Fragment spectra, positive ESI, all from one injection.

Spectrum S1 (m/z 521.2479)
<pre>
125.0001  4.60%;
184.0738  29.91% "C9H12O4+•";
195.0031  100.00% "C3H9NaO6P+";
309.2424  16.76% "C19H33O3+";
349.2363  4.94% "C19H34NaO4+";
503.2377  18.02% "C22H41NaO9P+ (loss of H2O)"
</pre>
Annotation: Best ion formula, uncertain: C22H43NaO10P+. Elutes at 12.5 min.

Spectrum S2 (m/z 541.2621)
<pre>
184.0341  7.39%;
185.0427  10.51% "C6H10NaO5+";
198.9743  18.14%;
201.0363  8.48% "C6H10NaO6+";
331.1000  52.93% "C12H20NaO9+";
332.1030  7.66%;
360.1400  9.80%;
389.1421  12.51% "C15H26NaO10+";
401.1423  100.00% "C16H26NaO10+";
402.1445  19.37%;
403.1487  6.35%;
443.1899  5.04% "C19H32NaO10+ (loss of C6H10O)";
523.2508  11.28% "C25H40NaO10+ (loss of H2O)";
541.2614  30.05% "C25H42NaO11+ precursor"
</pre>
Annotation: Likely formula C25H42O11 ([M+Na]+, ion C25H42NaO11+). Elutes at 12.5 min.

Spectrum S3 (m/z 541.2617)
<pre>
184.0740  4.71%;
185.0422  4.43% "C6H10NaO5+";
221.1153  4.38% "C11H18NaO3+";
259.0788  5.86% "C9H16NaO7+";
331.0998  5.22% "C12H20NaO9+";
400.1702  6.20%;
441.1731  100.00% "C19H30NaO10+";
442.1768  24.23%;
481.2042  35.57% "C22H34NaO10+ (loss of C3H8O)";
482.2071  6.32%;
523.2507  9.18% "C25H40NaO10+ (loss of H2O)";
541.2609  27.32% "C25H42NaO11+ precursor"
</pre>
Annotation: Likely formula C25H42O11 ([M+Na]+, ion C25H42NaO11+). This scan alone may not settle the call. Elutes at 12.2 min.

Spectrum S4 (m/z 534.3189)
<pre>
86.0963  14.44% "C5H12N+";
124.9999  13.78% "C2H6O4P+";
184.0735  100.00% "C5H15NO4P+";
185.0768  5.29%
</pre>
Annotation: Probably PC 18:2, C26H48NO8P, as [M+H]+. Elutes at 12.9 min.

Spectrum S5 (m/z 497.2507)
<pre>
81.0698  10.00% "C6H9+";
95.0854  7.34% "C7H11+";
98.9845  6.93% "H4O4P+";
113.0957  11.61% "C7H13O+";
125.0963  9.17% "C8H13O+";
141.1276  11.60% "C9H17O+";
155.1067  38.06% "C9H15O2+";
205.1959  8.07% "C15H25+";
215.1791  4.80% "C16H23+";
223.2055  35.55% "C15H27O+";
233.1908  5.49% "C16H25O+";
251.2005  28.05% "C16H27O2+";
325.2376  100.00% "C19H33O4+";
326.2408  21.86%
</pre>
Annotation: A weak lead: LPG 16:2;O, C22H41O10P, [M+H]+. Elutes at 12.7 min.

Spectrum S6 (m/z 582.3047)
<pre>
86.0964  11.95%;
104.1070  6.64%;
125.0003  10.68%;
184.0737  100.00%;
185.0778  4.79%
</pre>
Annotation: Low-mass fragments fit 104.1070 C5H14NO+, 86.0964 C5H12N+. Elutes at 11.4 min.

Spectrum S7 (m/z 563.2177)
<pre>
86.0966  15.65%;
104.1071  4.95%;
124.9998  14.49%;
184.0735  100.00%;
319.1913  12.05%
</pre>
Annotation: Tentative formulas, best first: C20H36N4NaO13+ (score 0.62, explains 100%). If right, neutral C20H36N4O13, [M+Na]+. Assuming C20H36N4NaO13+: main product ions: 184.0735 C10H11NNaO+, 104.1071 C5H14NO+, 86.0966 C5H12N+. Elutes at 11.0 min.

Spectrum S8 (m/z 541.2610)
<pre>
84.0184  4.71%;
156.0396  12.41%;
184.0350  12.04%;
185.0418  6.02% "C6H10NaO5+";
201.0375  16.14% "C6H10NaO6+";
259.0789  18.09% "C9H16NaO7+";
331.1003  28.37% "C12H20NaO9+";
360.1385  5.04%;
389.1424  11.12% "C15H26NaO10+";
401.1419  100.00% "C16H26NaO10+";
402.1462  15.89%;
441.1729  23.44% "C19H30NaO10+";
523.2515  16.88% "C25H40NaO10+ (loss of H2O)";
541.2615  31.32% "C25H42NaO11+ precursor"
</pre>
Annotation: Likely formula C25H42O11 ([M+Na]+, ion C25H42NaO11+). Elutes at 12.4 min.

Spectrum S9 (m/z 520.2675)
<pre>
86.0968  13.15% "C5H12N+";
125.0006  15.21% "C2H6O4P+";
184.0736  100.00% "C5H15NO4P+";
195.0032  5.47%;
231.1745  4.66% "C16H23O+"
</pre>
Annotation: A weak lead: PC 16:3;O, C24H42NO9P, [M+H]+. Elutes at 11.9 min.

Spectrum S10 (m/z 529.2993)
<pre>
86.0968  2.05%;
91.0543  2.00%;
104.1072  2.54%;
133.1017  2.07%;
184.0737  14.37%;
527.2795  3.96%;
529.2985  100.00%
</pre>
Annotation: Low-mass fragments fit 133.1017 C10H13+, 104.1072 C5H14NO+, 91.0543 C7H7+, 86.0968 C5H12N+. Elutes at 12.7 min.

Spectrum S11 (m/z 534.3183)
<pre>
86.0964  11.27% "C5H12N+";
124.9996  15.55% "C2H6O4P+";
184.0734  100.00% "C5H15NO4P+";
185.0769  4.66%;
195.0028  6.07%
</pre>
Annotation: Probably PC 18:2, C26H48NO8P, as [M+H]+. Elutes at 12.9 min.

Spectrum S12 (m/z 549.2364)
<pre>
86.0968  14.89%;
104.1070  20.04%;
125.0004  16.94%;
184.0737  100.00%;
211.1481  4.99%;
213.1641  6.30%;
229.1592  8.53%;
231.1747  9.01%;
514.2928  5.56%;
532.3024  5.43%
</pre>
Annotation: Low-mass fragments fit 104.1070 C5H14NO+, 86.0968 C5H12N+. Tentative formulas, best first: C32H34N2NaO5+ (score 0.19, explains 88%). Elutes at 11.0 min.

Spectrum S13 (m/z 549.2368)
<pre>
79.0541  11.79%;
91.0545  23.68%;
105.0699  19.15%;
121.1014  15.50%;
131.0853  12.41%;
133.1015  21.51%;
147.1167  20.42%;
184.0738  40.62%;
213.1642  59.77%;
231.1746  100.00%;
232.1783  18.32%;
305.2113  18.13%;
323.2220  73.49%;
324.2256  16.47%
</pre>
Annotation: Low-mass fragments fit 147.1167 C11H15+, 133.1015 C10H13+, 131.0853 C10H11+, 121.1014 C9H13+, 105.0699 C8H9+, 91.0545 C7H7+, 79.0541 C6H7+. Elutes at 12.6 min.

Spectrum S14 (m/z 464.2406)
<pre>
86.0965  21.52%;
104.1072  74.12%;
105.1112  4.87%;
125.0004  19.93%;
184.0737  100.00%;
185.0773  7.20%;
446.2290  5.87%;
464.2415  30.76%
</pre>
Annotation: Low-mass fragments fit 104.1072 C5H14NO+, 86.0965 C5H12N+. Elutes at 10.9 min.

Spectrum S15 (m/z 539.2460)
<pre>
201.0374  4.02% "C6H10NaO6+";
259.0788  6.48% "C9H16NaO7+";
331.1008  4.39% "C12H20NaO9+";
429.1731  4.63% "C18H30NaO10+";
441.1731  100.00% "C19H30NaO10+ (loss of C6H10O)";
442.1768  19.98%;
481.2061  4.17%;
521.2360  8.91% "C25H38NaO10+ (loss of H2O)";
539.2458  21.14% "C25H40NaO11+ precursor"
</pre>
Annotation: Likely formula C25H40O11 ([M+Na]+, ion C25H40NaO11+). This scan alone may not settle the call. Elutes at 11.7 min.

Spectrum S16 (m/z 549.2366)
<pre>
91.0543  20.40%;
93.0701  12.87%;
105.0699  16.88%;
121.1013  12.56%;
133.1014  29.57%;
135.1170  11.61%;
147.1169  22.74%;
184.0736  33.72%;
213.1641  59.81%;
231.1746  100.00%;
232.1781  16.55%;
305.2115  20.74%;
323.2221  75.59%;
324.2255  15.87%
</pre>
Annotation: Low-mass fragments fit 147.1169 C11H15+, 135.1170 C10H15+, 133.1014 C10H13+, 121.1013 C9H13+, 105.0699 C8H9+, 93.0701 C7H9+, 91.0543 C7H7+. Tentative formulas, best first: C27H38N2O8P+ (score 0.14, explains 100%). Elutes at 12.7 min.

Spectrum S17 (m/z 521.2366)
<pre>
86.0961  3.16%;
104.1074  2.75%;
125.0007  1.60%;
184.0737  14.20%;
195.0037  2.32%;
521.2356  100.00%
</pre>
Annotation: Low-mass fragments fit 104.1074 C5H14NO+, 86.0961 C5H12N+. Elutes at 11.9 min.

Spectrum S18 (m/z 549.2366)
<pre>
91.0543  19.74% "C7H7+";
93.0699  13.37% "C7H9+";
105.0700  18.05% "C8H9+";
121.1011  13.46% "C9H13+";
131.0856  12.76% "C10H11+";
133.1012  26.15% "C10H13+";
147.1171  22.13% "C11H15+";
184.0734  27.98% "C9H12O4+•";
213.1639  62.45% "C16H21+";
231.1745  100.00% "C16H23O+";
232.1781  17.21%;
305.2113  19.78% "C19H29O3+";
323.2219  76.66% "C19H31O4+";
324.2253  14.36%
</pre>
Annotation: A weak lead: SQMG 16:4, C25H40O11S, [M+H]+. Elutes at 12.7 min.

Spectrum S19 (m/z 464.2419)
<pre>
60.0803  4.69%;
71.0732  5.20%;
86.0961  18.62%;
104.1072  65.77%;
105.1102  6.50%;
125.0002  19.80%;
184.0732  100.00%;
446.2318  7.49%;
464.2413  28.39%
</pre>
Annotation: Tentative formulas, best first: C21H39NO8P+ (score 0.54, explains 93%). If right, neutral C21H38NO8P, [M+H]+. Assuming C21H39NO8P+: fragment formulas: 446.2318 C21H37NO7P+, 184.0732 C5H15NO4P+, 125.0002 C2H6O4P+, 104.1072 C5H14NO+, 86.0961 C5H12N+, 60.0803 C3H10N+. Elutes at 11.0 min.

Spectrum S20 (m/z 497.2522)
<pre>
67.0544  7.57% "C5H7+";
81.0699  9.69% "C6H9+";
93.0700  7.09% "C7H9+";
95.0856  8.34% "C7H11+";
98.9842  9.56% "H4O4P+";
125.0959  12.79% "C8H13O+";
155.1070  12.94% "C9H15O2+";
205.1950  9.50% "C15H25+";
223.2060  18.97% "C15H27O+";
233.1905  7.14% "C16H25O+";
251.2010  43.31% "C16H27O2+";
252.2043  8.83%;
325.2377  100.00% "C19H33O4+";
326.2411  18.70%
</pre>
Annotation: A weak lead: LPG 16:2;O, C22H41O10P, [M+H]+. Elutes at 12.7 min.

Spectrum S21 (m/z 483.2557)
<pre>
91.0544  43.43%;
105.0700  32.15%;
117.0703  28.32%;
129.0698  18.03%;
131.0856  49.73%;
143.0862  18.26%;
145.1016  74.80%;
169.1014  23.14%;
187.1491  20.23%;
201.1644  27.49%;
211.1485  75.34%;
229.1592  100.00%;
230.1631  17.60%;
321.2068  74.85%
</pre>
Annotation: Low-mass fragments fit 169.1014 C13H13+, 145.1016 C11H13+, 143.0862 C11H11+, 131.0856 C10H11+, 129.0698 C10H9+, 117.0703 C9H9+, 105.0700 C8H9+, 91.0544 C7H7+. Tentative formulas, best first: C20H39N2O11+ (score 0.29, explains 96%). Elutes at 11.5 min.

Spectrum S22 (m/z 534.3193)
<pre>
86.0963  14.44% "C5H12N+";
124.9999  14.69% "C2H6O4P+";
184.0735  100.00% "C5H15NO4P+";
185.0766  5.98%
</pre>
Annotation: Probably PC 18:2, C26H48NO8P, as [M+H]+. Elutes at 12.9 min.

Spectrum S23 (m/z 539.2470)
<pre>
156.0395  27.05%;
184.0346  16.09%;
185.0424  17.88% "C6H10NaO5+";
201.0370  27.42% "C6H10NaO6+";
203.0525  15.41% "C6H12NaO6+";
221.1149  18.93% "C11H18NaO3+";
259.0789  42.65% "C9H16NaO7+";
331.1001  29.74% "C12H20NaO9+";
399.1622  16.33% "C17H28NaO9+";
400.1700  47.78%;
481.2037  100.00% "C22H34NaO10+ (loss of C3H6O)";
482.2070  25.83%;
521.2354  21.97% "C25H38NaO10+ (loss of H2O)";
539.2449  53.22% "C25H40NaO11+ precursor"
</pre>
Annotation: Likely formula C25H40O11 ([M+Na]+, ion C25H40NaO11+). This scan alone may not settle the call. Elutes at 11.6 min.

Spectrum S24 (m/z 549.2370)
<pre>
91.0544  17.07% "C7H7+";
93.0699  9.15% "C7H9+";
105.0701  12.89% "C8H9+";
119.0858  9.87% "C9H11+";
131.0854  10.78% "C10H11+";
133.1013  25.59% "C10H13+";
147.1169  19.87% "C11H15+";
184.0735  14.81% "C9H12O4+•";
213.1639  52.59% "C16H21+";
231.1745  100.00% "C16H23O+";
232.1776  15.41%;
305.2112  10.39% "C19H29O3+";
323.2219  72.12% "C19H31O4+";
324.2256  13.66%
</pre>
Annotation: A weak lead: SQMG 16:4, C25H40O11S, [M+H]+. Elutes at 12.9 min.

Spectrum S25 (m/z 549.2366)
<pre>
91.0541  17.80% "C7H7+";
105.0699  17.31% "C8H9+";
121.1014  9.94% "C9H13+";
131.0857  10.10% "C10H11+";
133.1014  26.51% "C10H13+";
135.1176  9.51% "C10H15+";
147.1170  16.02% "C11H15+";
184.0729  21.30% "C9H12O4+•";
213.1641  49.76% "C16H21+";
231.1746  100.00% "C16H23O+";
232.1779  16.74%;
305.2104  9.19% "C19H29O3+";
323.2222  65.04% "C19H31O4+";
324.2255  12.84%
</pre>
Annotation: A weak lead: SQMG 16:4, C25H40O11S, [M+H]+. Elutes at 12.9 min.

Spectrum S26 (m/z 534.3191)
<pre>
86.0965  10.96% "C5H12N+";
124.9999  13.17% "C2H6O4P+";
184.0737  100.00% "C5H15NO4P+";
185.0769  4.99%
</pre>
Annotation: Probably PC 18:2, C26H48NO8P, as [M+H]+. Elutes at 13.0 min.

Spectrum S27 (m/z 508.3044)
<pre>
86.0963  12.98% "C5H12N+";
98.9843  4.27% "H4O4P+";
124.9997  13.57% "C2H6O4P+";
184.0735  100.00% "C5H15NO4P+";
185.0763  6.76%
</pre>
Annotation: A weak lead: PC 16:1, C24H46NO8P, [M+H]+. Elutes at 12.3 min.

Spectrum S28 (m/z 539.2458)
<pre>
156.0397  11.80%;
185.0417  13.12% "C6H10NaO5+";
201.0374  19.24% "C6H10NaO6+";
203.0528  10.99% "C6H12NaO6+";
221.1147  10.53% "C11H18NaO3+";
259.0788  28.27% "C9H16NaO7+";
331.1005  32.18% "C12H20NaO9+";
399.1629  10.21% "C17H28NaO9+";
400.1704  23.80%;
440.2011  17.09% "C20H33NaO9+•";
481.2042  100.00% "C22H34NaO10+ (loss of C3H6O)";
482.2082  25.12%;
521.2350  16.59% "C25H38NaO10+ (loss of H2O)";
539.2461  45.04% "C25H40NaO11+ precursor"
</pre>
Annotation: Likely formula C25H40O11 ([M+Na]+, ion C25H40NaO11+). This scan alone may not settle the call. Elutes at 11.6 min.

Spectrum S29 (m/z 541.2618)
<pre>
184.0340  4.80%;
185.0408  6.84%;
201.0370  8.49% "C6H10NaO6+";
203.0517  4.34%;
259.0794  12.30% "C9H16NaO7+";
331.1007  13.59% "C12H20NaO9+";
389.1420  7.46% "C15H26NaO10+";
400.1711  4.32%;
401.1417  100.00% "C16H26NaO10+";
402.1459  14.45%;
441.1734  26.81% "C19H30NaO10+";
442.1759  5.90%;
523.2510  11.41% "C25H40NaO10+ (loss of H2O)";
541.2621  28.61% "C25H42NaO11+ precursor"
</pre>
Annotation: Likely formula C25H42O11 ([M+Na]+, ion C25H42NaO11+). Elutes at 12.3 min.

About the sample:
Source: Pseudo-nitzschia multistriata
Mass spectrometer: Bruker Daltonics maXis series
Study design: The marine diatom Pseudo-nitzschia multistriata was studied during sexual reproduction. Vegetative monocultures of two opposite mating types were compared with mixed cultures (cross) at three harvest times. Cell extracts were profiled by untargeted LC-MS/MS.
Sample metadata: medium: artificial sea water; material: cell pellet endo-metabolites
Data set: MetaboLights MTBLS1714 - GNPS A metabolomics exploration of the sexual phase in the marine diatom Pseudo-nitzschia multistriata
